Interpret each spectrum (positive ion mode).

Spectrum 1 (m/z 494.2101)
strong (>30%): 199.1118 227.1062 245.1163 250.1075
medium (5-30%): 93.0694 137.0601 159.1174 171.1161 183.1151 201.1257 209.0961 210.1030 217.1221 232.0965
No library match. Formula: undetermined. By mass alone: 171.1161 C13H15+, 159.1174 C12H15+, 93.0694 C7H9+. RT = 330 s

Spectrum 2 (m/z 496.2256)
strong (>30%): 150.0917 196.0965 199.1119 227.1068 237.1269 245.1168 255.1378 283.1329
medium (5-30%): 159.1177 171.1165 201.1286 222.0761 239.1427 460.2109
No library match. Formula: undetermined. By mass alone: 171.1165 C13H15+, 150.0917 C9H12NO+. RT = 331 s

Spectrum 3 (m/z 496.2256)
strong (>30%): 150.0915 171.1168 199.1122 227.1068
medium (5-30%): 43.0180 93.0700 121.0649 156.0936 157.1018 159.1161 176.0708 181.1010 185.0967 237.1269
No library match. Formula: undetermined. By mass alone: 171.1168 C13H15+, 159.1161 C12H15+, 157.1018 C12H13+, 150.0915 C9H12NO+, 121.0649 C8H9O+, 93.0700 C7H9+, 43.0180 C2H3O+. RT = 331 s

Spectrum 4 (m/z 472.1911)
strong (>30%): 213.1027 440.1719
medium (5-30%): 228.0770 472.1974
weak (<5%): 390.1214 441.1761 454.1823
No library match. Formula: undetermined. RT = 331 s

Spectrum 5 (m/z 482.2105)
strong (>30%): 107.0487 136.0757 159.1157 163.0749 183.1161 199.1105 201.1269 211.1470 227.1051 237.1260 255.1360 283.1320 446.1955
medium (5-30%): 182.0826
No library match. Formula: undetermined. RT = 332 s

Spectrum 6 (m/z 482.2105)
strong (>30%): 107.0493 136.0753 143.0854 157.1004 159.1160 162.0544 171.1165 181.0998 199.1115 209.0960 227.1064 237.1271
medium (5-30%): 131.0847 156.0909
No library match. Tentative formulas, best first: C34H28NO2+ (96% of fragment height). By mass alone: 171.1165 C13H15+, 159.1160 C12H15+, 157.1004 C12H13+, 143.0854 C11H11+, 131.0847 C10H11+, 107.0493 C7H7O+. RT = 332 s

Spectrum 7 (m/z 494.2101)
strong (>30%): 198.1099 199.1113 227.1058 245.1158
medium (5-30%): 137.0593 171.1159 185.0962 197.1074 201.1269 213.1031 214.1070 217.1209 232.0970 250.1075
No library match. Formula: undetermined. By mass alone: 171.1159 C13H15+. RT = 332 s

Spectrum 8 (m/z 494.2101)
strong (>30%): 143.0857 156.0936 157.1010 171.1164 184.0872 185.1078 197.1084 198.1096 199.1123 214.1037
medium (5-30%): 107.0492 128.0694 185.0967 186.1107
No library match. Formula: undetermined. By mass alone: 171.1164 C13H15+, 157.1010 C12H13+, 143.0857 C11H11+. RT = 332 s

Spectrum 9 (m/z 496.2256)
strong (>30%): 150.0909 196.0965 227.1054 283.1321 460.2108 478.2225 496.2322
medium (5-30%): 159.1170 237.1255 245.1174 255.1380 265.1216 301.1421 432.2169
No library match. Formula: undetermined. By mass alone: 159.1170 C12H15+. RT = 333 s

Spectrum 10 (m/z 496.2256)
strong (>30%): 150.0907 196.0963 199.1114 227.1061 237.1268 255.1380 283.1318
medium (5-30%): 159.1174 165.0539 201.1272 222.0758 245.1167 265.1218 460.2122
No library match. Formula: undetermined. By mass alone: 159.1174 C12H15+. RT = 333 s

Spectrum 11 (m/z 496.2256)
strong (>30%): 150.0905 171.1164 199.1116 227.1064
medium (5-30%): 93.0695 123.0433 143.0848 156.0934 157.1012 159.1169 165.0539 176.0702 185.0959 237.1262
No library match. Formula: undetermined. By mass alone: 171.1164 C13H15+, 159.1169 C12H15+, 157.1012 C12H13+, 143.0848 C11H11+, 93.0695 C7H9+. RT = 333 s

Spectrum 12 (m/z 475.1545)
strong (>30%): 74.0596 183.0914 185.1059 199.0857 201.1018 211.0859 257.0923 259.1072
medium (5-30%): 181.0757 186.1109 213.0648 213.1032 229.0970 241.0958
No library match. Tentative formulas, best first: C19H27N2O12+ (92% of fragment height). By mass alone: 74.0596 C3H8NO+. RT = 334 s

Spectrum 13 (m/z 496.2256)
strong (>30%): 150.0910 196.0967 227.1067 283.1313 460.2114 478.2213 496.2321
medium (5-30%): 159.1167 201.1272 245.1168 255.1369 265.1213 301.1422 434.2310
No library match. Formula: undetermined. By mass alone: 159.1167 C12H15+. RT = 334 s

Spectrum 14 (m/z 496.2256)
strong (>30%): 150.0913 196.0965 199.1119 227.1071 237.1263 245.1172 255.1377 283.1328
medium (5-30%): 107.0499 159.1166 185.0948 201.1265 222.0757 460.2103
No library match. Tentative formulas, best first: C23H34N3O9+ (92% of fragment height). By mass alone: 159.1166 C12H15+, 107.0499 C7H7O+. RT = 335 s

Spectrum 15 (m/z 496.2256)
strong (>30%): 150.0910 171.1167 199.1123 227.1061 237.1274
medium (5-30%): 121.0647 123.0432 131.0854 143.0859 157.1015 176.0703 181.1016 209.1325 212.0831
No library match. Formula: undetermined. By mass alone: 171.1167 C13H15+, 157.1015 C12H13+, 143.0859 C11H11+, 131.0854 C10H11+. RT = 335 s

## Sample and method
Organism or sample type: Penicillium atrosanguineum
MS platform: 6545 Q-TOF LC/MS
Preparation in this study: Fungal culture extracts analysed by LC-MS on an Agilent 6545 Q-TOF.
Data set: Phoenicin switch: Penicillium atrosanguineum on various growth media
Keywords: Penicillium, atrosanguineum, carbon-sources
